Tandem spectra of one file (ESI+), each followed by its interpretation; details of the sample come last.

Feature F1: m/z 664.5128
293.2107 100 C18H29O3+
337.2727 41 C21H37O3+
81.0697 20 C6H9+
95.0853 18 C7H11+
367.2469 17 C21H35O5+
629.4756 17 C39H65O6+ (loss of H2O + NH3)
67.0542 14 C5H7+
496.2675 14
71.0854 13 C5H11+
69.0698 11 C5H9+
99.0803 11 C6H11O+
109.1010 11 C8H13+
495.2650 10
294.2137 9
83.0853 8 C6H11+
145.0967 7
93.0698 7 C7H9+
107.0852 7 C8H11+
Interpretation: Likely formula C39H66O7 ([M+NH4]+, ion C39H70NO7+). This scan alone may not settle the call. RT 581 s.

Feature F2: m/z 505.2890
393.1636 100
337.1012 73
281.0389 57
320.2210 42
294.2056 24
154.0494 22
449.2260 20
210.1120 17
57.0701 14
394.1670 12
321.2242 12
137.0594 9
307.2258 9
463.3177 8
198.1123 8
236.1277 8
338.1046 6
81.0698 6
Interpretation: Losses from the precursor: C4H8 to 449.2260. Small ions: 154.0494 C7H8NO3+, 137.0594 C8H9O2+, 81.0698 C6H9+, 57.0701 C4H9+. RT 581 s.

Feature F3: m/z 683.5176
308.1483 100 C16H22NO5+
262.1431 20 C15H20NO3+
244.1326 18 C15H18NO2+
290.1378 18 C16H20NO4+
216.1377 12 C14H18NO+
234.1481 12 C14H20NO2+
280.1536 12 C15H22NO4+
364.2105 10 C20H30NO5+
326.1588 9 C16H24NO6+
309.1516 8
60.0445 6 C2H6NO+
282.2783 5 C18H36NO+
218.1536 5 C14H20NO+
382.2216 5 C20H32NO6+
272.1279 4 C16H18NO3+
666.6387 4
174.1270 4
71.0855 3
Interpretation: Tentative composition C38H71N2O8+. RT 583 s.

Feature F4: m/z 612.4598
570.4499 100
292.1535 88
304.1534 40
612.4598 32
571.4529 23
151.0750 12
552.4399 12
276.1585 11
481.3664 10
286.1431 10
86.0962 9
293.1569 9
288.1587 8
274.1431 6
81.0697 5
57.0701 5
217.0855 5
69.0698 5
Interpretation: Losses from the precursor: C2H2O to 570.4499, C2H4O2 to 552.4399. Small ions: 151.0750 C9H11O2+, 86.0962 C5H12N+. Ranked ion formulas (unconfirmed): C38H62NO5+ 0.38. RT 583 s.

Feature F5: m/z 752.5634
81.0697 100 C6H9+
257.2257 67 C19H29+
280.2628 64 C18H34NO+
95.0853 59 C7H11+
554.4913 44 C37H64NO2+
274.2523 38 C19H32N+
276.2676 32 C19H34N+
109.1010 30 C8H13+
275.2350 27
67.0542 25 C5H7+
145.1009 24 C11H13+
572.5023 22 C37H66NO3+
131.0853 21 C10H11+
69.0698 21 C5H9+
105.0697 21 C8H9+
83.0853 20 C6H11+
60.0445 20 C2H6NO+
159.1165 18 C12H15+
Interpretation: Probably HexCer 37:4;O3, C43H77NO9, as [M+H]+. RT 584 s.

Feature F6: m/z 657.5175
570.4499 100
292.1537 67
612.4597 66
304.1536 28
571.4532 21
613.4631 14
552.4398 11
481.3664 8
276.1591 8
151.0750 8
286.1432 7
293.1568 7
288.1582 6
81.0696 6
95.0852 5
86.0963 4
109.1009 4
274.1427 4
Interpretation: Losses from the precursor: C2H7N to 612.4597. Small ions: 151.0750 C9H11O2+, 95.0852 C7H11+, 81.0696 C6H9+. Ranked ion formulas (unconfirmed): C40H69N2O5+ 0.18. RT 584 s.

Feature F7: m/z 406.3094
406.3094 100 C28H40NO+ (precursor)
69.0698 24 C5H9+
154.0495 21
210.1119 14
362.2835 6 C26H36N+ (loss of C2H4O)
83.0853 6 C6H11+
57.0700 5 C4H9+
280.1689 5 C19H22NO+
81.0697 4 C6H9+
95.0853 3 C7H11+
388.2990 3 C28H38N+ (loss of H2O)
251.1795 3 C19H23+
282.1845 3 C19H24NO+
55.0545 2 C4H7+
187.0749 2
109.1010 2 C8H13+
168.0651 2
209.1327 2 C16H17+
Interpretation: Tentative composition C28H40NO+. This ion alone may not settle the call. RT 584 s.

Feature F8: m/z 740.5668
306.2782 100 C20H36NO+
276.2678 56 C19H34N+
262.2522 32 C18H32N+
81.0697 30 C6H9+
266.2472 28 C17H32NO+
524.4809 25
69.0698 25 C5H9+
95.0853 25 C7H11+
542.4930 22 C36H64NO2+
337.2729 21 C21H37O3+
67.0542 19 C5H7+
109.1008 17 C8H13+
280.2627 16 C18H34NO+
83.0853 16 C6H11+
307.2812 15
97.1010 14 C7H13+
74.0963 14 C4H12N+
133.1010 13 C10H13+
Interpretation: Probably HexCer 36:3;O3, C42H77NO9, as [M+H]+. RT 585 s.

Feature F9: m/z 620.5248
95.0853 100 C7H11+
81.0697 95 C6H9+
303.2309 88 C20H31O2+
121.1009 64
67.0542 60 C5H7+
109.1009 57 C8H13+
135.1165 50 C10H15+
93.0697 38 C7H9+
279.2309 37 C18H31O2+
304.2344 35
69.0698 34 C5H9+
83.0854 33 C6H11+
107.0851 31 C8H11+
161.1320 31 C12H17+
123.1164 30 C9H15+
147.1165 26 C11H15+
133.1007 26 C10H13+
97.1011 26 C7H13+
Interpretation: Tentative composition C38H70NO5+. RT 586 s.

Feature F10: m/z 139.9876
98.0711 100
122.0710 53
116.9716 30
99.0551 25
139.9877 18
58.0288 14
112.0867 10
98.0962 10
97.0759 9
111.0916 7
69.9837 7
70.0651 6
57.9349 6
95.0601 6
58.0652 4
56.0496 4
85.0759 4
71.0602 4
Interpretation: Unknown. RT 586 s.

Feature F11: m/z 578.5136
60.0445 100 C2H6NO+
560.5021 54 C36H66NO3+ (loss of H2O)
262.2523 39 C18H32N+
280.2628 34 C18H34NO+
95.0853 31 C7H11+
81.0697 29 C6H9+
298.2733 27 C18H36NO2+
67.0542 20 C5H7+
109.1009 15 C8H13+
69.0698 12 C5H9+
316.2838 12 C18H38NO3+
83.0854 12 C6H11+
561.5053 11
93.0697 10 C7H9+
578.5118 10 C36H68NO4+ (precursor)
121.1009 10
542.4926 9 C36H64NO2+ (loss of 2 H2O)
97.1010 9 C7H13+
Interpretation: Tentative composition C36H68NO4+. RT 587 s.

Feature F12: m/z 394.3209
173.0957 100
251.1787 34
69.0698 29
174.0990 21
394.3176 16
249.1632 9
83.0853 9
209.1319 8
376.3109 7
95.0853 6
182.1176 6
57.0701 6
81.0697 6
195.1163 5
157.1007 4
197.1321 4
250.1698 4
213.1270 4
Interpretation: Small ions: 95.0853 C7H11+, 83.0853 C6H11+, 81.0697 C6H9+, 69.0698 C5H9+, 57.0701 C4H9+. RT 588 s.

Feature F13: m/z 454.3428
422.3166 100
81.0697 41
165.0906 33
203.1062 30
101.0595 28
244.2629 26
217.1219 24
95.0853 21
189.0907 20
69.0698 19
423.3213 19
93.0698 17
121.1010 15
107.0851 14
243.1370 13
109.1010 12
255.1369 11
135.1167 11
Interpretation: Losses from the precursor: CH4O to 422.3166. Small ions: 165.0906 C10H13O2+, 135.1167 C10H15+, 109.1010 C8H13+, 107.0851 C8H11+, 101.0595 C5H9O2+, 95.0853 C7H11+, 93.0698 C7H9+, 81.0697 C6H9+, 69.0698 C5H9+. Ranked ion formulas (unconfirmed): C26H49NO3P+ 0.08. RT 588 s.

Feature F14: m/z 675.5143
675.5143 100 C39H72NaO7+ (precursor)
339.2497 17 C18H36NaO4+
395.2751 11 C21H40NaO5+
337.2733 4 C21H37O3+
95.0854 4 C7H11+
81.0697 4 C6H9+
311.2944 3 C20H39O2+
67.0541 3 C5H7+
109.1010 2 C8H13+
340.2546 2
69.0697 2 C5H9+
83.0852 2 C6H11+
199.1321 2 C11H19O3+
93.0698 1 C7H9+
74.0962 1
86.0963 1
634.4429 1
55.0544 1 C4H7+
Interpretation: Tentative composition C39H72NaO7+. RT 589 s.

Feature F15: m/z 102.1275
102.1275 100 C6H16N+ (precursor)
74.0963 12 C4H12N+ (loss of C2H4)
57.0700 10 C4H9+ (loss of C2H7N)
59.0605 7
58.0652 4 C3H8N+ (loss of C3H8)
72.0807 2 C4H10N+ (loss of C2H6)
84.0805 2
60.0555 2
56.0496 2
74.0598 1
85.0283 1
85.0647 1
60.0639 1
60.0445 1
Interpretation: Tentatively Triethylamine, CCN(CC)CC (C6H15N, [M+H]+). Class: Organonitrogen compounds. RT 589 s.
Candidates for C6H15N [M+H]+, with the chance of each: Triethylamine, CCN(CC)CC, p=0.61; N,N-dimethylbutylamine, CCCCN(C)C, p=0.04; hexylamine, CCCCCCN, p=0.03; other, p=0.32

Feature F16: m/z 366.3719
366.3717 100 C24H48NO+ (precursor)
83.0853 58 C6H11+
97.1009 56 C7H13+
69.0698 54 C5H9+
57.0700 42 C4H9+
349.3453 39 C24H45O+ (loss of NH3)
95.0853 37 C7H11+
81.0697 32 C6H9+
71.0854 30 C5H11+
111.1165 29 C8H15+
109.1009 27 C8H13+
135.1165 26 C10H15+
331.3349 26 C24H43+ (loss of H2O + NH3)
114.0911 21 C6H12NO+
85.1009 21 C6H13+
121.1008 21
149.1321 19 C11H17+
55.0544 18 C4H7+
Interpretation: Likely formula C24H47NO ([M+H]+, ion C24H48NO+). Class: Fatty Acyls. RT 589 s.

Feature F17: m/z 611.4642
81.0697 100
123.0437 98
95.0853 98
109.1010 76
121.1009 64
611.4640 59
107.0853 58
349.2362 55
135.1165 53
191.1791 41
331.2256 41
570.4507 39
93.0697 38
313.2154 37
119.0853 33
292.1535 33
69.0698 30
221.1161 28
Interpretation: Ranked ion formulas (unconfirmed): C39H63O5+ 0.85. Under C39H63O5+: assigned ions: 349.2362 C21H33O4+, 331.2256 C21H31O3+, 313.2154 C21H29O2+, 221.1161 C13H17O3+, 191.1791 C14H23+, 135.1165 C10H15+, 123.0437 C7H7O2+, 119.0853 C9H11+, 109.1010 C8H13+, 107.0853 C8H11+, 95.0853 C7H11+, 93.0697 C7H9+, 81.0697 C6H9+, 69.0698 C5H9+. RT 589 s.

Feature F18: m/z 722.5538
262.2522 100 C18H32N+
280.2627 26 C18H34NO+
542.4921 15 C36H64NO2+
524.4814 14 C36H62NO+
81.0697 11 C6H9+
496.4866 10 C35H62N+
95.0853 10 C7H11+
263.2572 10
67.0542 8 C5H7+
94.0649 8 C6H8N+
512.4811 8 C35H62NO+
83.0853 7 C6H11+
69.0698 6 C5H9+
119.0852 6 C9H11+
93.0696 6 C7H9+
109.1009 6 C8H13+
245.2257 5 C18H29+
544.5076 5 C36H66NO2+
Interpretation: A weak lead: HexCer 36:4;O2, C42H75NO8, [M+H]+. RT 590 s.

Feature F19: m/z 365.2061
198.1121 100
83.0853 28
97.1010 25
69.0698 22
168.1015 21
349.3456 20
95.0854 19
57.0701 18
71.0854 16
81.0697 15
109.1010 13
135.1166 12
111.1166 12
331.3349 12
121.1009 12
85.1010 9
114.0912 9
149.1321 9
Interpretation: Small ions: 168.1015 C9H14NO2+, 149.1321 C11H17+, 135.1166 C10H15+, 114.0912 C6H12NO+, 111.1166 C8H15+, 109.1010 C8H13+, 97.1010 C7H13+, 95.0854 C7H11+, 85.1010 C6H13+, 83.0853 C6H11+, 81.0697 C6H9+, 71.0854 C5H11+, 69.0698 C5H9+, 57.0701 C4H9+. Ranked ion formulas (unconfirmed): C19H29N2O5+ 0.49. RT 590 s.

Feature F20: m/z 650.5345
337.2724 100 C21H37O3+
81.0697 78 C6H9+
95.0853 73 C7H11+
335.2571 65 C21H35O3+
67.0542 56 C5H7+
121.1009 41
261.2208 38 C18H29O+
93.0697 37 C7H9+
109.1010 37 C8H13+
615.4952 36 C39H67O5+ (loss of H2O + NH3)
107.0853 31 C8H11+
69.0698 29 C5H9+
135.1165 29 C10H15+
83.0853 27 C6H11+
149.1321 23 C11H17+
243.2098 21 C18H27+
123.1166 20 C9H15+
133.1009 20 C10H13+
Interpretation: Tentative composition C39H72NO6+. RT 592 s.

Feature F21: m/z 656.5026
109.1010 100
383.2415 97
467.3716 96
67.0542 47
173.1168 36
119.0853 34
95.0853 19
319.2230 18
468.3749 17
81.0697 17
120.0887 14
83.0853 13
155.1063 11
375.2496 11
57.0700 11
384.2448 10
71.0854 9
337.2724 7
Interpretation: Small ions: 173.1168 C9H17O3+, 155.1063 C9H15O2+, 119.0853 C9H11+, 109.1010 C8H13+, 95.0853 C7H11+, 83.0853 C6H11+, 81.0697 C6H9+, 71.0854 C5H11+, 67.0542 C5H7+, 57.0700 C4H9+. RT 592 s.

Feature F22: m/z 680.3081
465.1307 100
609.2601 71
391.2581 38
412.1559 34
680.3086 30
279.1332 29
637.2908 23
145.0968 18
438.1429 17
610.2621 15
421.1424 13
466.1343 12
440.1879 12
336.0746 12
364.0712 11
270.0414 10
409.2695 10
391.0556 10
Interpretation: Small ions: 145.0968 C6H13N2O2+. RT 594 s.

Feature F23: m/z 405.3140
405.3152 100 C29H41O+ (precursor)
69.0698 85 C5H9+
111.0802 57 C7H11O+
247.1475 51 C19H19+
83.0853 24 C6H11+
249.1632 19 C19H21+
157.1007 19 C12H13+
81.0697 16 C6H9+
57.0700 16 C4H9+
221.1320 14 C17H17+
97.0647 12 C6H9O+
280.1811 12 C20H24O+•
248.1533 12
373.2874 11 C28H37+ (loss of CH4O)
209.1321 11 C16H17+
279.1740 11 C20H23O+
95.0853 11 C7H11+
233.1319 10 C18H17+
Interpretation: Tentative composition C29H41O+. This ion alone may not settle the call. RT 595 s.

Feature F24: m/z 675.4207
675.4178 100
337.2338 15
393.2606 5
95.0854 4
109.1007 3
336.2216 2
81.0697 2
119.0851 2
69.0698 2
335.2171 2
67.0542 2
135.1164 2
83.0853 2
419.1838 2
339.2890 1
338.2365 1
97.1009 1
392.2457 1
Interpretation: Small ions: 135.1164 C10H15+, 119.0851 C9H11+, 109.1007 C8H13+, 97.1009 C7H13+, 95.0854 C7H11+, 83.0853 C6H11+, 81.0697 C6H9+, 69.0698 C5H9+, 67.0542 C5H7+. RT 595 s.

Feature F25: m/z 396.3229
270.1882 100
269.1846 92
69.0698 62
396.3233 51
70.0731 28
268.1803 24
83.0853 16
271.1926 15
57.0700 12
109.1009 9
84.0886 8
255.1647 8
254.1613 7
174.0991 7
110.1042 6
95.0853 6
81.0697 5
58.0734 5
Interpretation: Small ions: 109.1009 C8H13+, 95.0853 C7H11+, 83.0853 C6H11+, 81.0697 C6H9+, 69.0698 C5H9+, 57.0700 C4H9+. RT 596 s.

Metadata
Source: Alternaria
Instrument: Q Exactive
This injection: time: 3 weeks; material: fungal culture extract; method: C18 reverse phase, positive ESI, Q Exactive; extract: ethyl acetate
Study: Chemical and Genetic Fungal Diversity
